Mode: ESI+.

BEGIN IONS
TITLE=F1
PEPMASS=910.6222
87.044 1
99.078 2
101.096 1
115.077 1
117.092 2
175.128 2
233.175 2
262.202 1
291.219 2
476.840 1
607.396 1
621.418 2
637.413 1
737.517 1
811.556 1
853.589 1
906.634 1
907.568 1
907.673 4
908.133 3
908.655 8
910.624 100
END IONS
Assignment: By mass alone: 101.096 C6H13O+, 87.044 C4H7O2+. tR 8.5 min.

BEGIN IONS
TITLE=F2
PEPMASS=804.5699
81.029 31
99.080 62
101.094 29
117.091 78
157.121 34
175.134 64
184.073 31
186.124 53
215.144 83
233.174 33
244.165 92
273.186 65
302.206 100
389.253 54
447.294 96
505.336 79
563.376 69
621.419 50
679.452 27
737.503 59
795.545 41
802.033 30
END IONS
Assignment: By mass alone: 117.091 C6H13O2+. tR 8.4 min.

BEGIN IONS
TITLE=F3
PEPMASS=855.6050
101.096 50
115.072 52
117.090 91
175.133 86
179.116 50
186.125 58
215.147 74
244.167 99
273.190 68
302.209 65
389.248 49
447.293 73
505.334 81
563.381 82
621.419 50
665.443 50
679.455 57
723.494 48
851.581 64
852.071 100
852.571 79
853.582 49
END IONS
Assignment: By mass alone: 101.096 C6H13O+. tR 8.6 min.

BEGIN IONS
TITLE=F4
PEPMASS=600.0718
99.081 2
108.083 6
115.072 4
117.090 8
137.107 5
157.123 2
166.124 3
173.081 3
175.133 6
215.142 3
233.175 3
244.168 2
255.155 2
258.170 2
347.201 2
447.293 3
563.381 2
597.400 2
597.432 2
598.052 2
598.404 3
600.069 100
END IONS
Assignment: By mass alone: 137.107 C8H13N2+, 99.081 C6H11O+. tR 8.5 min.

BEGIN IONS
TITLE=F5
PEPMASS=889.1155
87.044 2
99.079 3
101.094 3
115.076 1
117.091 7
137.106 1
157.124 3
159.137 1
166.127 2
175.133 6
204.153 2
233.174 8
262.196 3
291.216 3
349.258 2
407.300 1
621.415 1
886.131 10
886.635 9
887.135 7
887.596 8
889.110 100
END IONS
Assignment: By mass alone: 115.076 C6H11O2+, 87.044 C4H7O2+. tR 8.5 min.

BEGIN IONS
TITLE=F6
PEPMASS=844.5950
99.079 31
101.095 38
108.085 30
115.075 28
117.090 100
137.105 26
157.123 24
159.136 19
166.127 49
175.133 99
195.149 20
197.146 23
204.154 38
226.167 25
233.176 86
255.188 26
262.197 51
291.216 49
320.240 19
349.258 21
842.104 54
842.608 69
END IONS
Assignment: By mass alone: 157.123 C9H17O2+, 115.075 C6H11O2+. tR 8.6 min.

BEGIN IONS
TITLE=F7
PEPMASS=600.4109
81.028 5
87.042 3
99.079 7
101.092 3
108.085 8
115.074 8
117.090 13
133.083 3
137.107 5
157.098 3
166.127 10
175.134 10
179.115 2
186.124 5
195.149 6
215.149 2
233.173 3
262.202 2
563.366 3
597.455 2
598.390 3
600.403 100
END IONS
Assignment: By mass alone: 137.107 C8H13N2+. tR 8.5 min.

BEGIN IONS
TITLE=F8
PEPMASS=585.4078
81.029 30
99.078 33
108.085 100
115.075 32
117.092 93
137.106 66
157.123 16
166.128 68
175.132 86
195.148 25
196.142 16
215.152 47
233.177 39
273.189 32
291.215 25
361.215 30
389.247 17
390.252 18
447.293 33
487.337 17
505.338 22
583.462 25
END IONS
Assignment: By mass alone: 157.123 C9H17O2+. tR 8.6 min.

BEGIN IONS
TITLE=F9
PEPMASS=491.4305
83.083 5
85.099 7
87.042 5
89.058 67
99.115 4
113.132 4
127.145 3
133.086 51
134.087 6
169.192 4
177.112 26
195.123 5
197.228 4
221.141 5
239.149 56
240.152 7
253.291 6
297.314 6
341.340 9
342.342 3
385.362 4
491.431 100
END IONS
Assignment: C28H59O6+; most likely C28H58O6 as [M+H]+. No structure assigned. Class: Organooxygen compounds. tR 8.4 min.
Peak assignments: 113.132 C8H17+; 239.149 C10H23O6+; 297.314 C20H41O+ loss of C8H18O5; 341.340 C22H45O2+ loss of C6H14O4; 491.431 precursor
Candidates for C28H58O6 [M+H]+, with the chance of each: 46% 2-[2-[2-[2-(2-octadecoxyethoxy)ethoxy]ethoxy]ethoxy]ethanol, CCCCCCCCCCCCCCCCCCOCCOCCOCCOCCOCCO; 54% something else

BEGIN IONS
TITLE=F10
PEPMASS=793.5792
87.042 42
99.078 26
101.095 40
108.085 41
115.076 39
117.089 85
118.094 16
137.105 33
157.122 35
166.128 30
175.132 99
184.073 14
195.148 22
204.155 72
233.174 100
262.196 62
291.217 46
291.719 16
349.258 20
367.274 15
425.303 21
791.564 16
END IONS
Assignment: By mass alone: 157.122 C9H17O2+, 115.076 C6H11O2+. tR 8.5 min.

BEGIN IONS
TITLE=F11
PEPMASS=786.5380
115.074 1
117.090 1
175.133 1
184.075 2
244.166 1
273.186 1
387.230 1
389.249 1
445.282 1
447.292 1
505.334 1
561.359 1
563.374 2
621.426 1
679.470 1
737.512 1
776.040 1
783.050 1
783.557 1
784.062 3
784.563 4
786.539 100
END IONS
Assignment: Best ion formula, uncertain: C44H78NNaO7P+. This ion alone may not settle the call. tR 8.4 min.

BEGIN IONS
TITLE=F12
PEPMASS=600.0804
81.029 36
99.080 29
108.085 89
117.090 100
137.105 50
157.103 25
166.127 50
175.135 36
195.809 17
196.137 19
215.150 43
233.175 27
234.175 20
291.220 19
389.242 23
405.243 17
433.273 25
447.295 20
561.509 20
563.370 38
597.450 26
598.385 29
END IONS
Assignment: No annotation. tR 8.5 min.

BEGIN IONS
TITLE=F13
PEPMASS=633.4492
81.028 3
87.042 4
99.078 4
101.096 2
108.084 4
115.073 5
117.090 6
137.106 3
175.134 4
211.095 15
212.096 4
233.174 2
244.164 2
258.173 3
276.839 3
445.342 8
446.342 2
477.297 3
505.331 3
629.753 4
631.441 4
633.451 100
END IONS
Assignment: Best ion formula, uncertain: C39H62NaO5+. This ion alone may not settle the call. tR 8.6 min.

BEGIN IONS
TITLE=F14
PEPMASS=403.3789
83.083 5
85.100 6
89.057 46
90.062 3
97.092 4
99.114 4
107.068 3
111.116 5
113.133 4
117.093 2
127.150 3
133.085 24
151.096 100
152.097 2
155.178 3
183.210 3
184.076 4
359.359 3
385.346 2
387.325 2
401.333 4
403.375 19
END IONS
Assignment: C24H51O4+; most likely C24H50O4 as [M+H]+. No structure assigned. A better scan would help confirm this. tR 8.4 min.
Peak assignments: 85.100 C6H13+; 111.116 C8H15+; 151.096 C6H15O4+; 403.375 precursor
Candidates for C24H50O4 [M+H]+, with the chance of each: 35% 2-[2-(2-octadecoxyethoxy)ethoxy]ethanol, CCCCCCCCCCCCCCCCCCOCCOCCOCCO; 65% something else

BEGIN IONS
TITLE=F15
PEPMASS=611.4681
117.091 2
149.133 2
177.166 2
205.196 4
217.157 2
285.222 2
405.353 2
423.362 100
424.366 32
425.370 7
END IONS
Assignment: C39H63O5+; most likely C39H62O5 as [M+H]+. No structure assigned. A better scan would help confirm this. tR 8.6 min.
Peak assignments: 423.362 C30H47O+ loss of C9H16O4

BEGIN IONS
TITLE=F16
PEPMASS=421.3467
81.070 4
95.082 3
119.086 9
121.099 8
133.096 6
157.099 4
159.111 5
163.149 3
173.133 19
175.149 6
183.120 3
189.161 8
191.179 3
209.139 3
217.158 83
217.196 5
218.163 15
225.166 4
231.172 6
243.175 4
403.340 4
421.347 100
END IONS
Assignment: Best ion formula, uncertain: C30H45O+. A better scan would help confirm this. tR 8.5 min.
Peak assignments: 81.070 C6H9+; 119.086 C9H11+; 173.133 C13H17+; 217.158 C15H21O+; 243.175 C17H23O+ loss of C13H22; 421.347 precursor

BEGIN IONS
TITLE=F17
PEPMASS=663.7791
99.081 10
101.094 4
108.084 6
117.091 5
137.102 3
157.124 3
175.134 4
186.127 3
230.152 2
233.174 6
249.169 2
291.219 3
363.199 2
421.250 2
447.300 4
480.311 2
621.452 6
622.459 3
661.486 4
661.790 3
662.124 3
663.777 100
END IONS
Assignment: By mass alone: 117.091 C6H13O2+, 99.081 C6H11O+. tR 8.6 min.

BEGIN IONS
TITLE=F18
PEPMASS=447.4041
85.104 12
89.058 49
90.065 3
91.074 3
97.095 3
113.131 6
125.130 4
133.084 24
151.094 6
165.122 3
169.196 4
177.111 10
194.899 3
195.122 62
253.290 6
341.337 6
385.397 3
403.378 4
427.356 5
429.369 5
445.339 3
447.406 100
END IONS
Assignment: C26H55O5+; most likely C26H54O5 as [M+H]+. No structure assigned. tR 8.4 min.

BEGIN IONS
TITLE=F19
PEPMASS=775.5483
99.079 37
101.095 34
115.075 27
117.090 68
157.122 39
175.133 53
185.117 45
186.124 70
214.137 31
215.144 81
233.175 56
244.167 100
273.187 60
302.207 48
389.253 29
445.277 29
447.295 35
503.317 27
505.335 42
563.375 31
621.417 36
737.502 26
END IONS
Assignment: By mass alone: 157.122 C9H17O2+. tR 8.4 min.

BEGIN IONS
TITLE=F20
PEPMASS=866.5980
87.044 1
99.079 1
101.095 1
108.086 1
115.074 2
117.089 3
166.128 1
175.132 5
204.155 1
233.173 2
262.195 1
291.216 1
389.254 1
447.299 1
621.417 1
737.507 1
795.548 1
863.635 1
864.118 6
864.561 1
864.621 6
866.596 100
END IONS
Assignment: By mass alone: 87.044 C4H7O2+. tR 8.6 min.

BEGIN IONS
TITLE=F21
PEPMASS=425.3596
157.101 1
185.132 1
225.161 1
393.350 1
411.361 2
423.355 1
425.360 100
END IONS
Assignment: Ion formula C24H50NaO4+; adduct and structure open. This ion alone may not settle the call. tR 8.4 min.

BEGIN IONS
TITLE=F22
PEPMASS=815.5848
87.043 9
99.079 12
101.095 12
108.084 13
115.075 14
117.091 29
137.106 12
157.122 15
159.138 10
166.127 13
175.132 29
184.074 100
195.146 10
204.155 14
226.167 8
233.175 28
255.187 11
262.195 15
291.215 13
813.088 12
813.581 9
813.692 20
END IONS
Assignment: By mass alone: 157.122 C9H17O2+, 115.075 C6H11O2+, 87.043 C4H7O2+. tR 8.4 min.
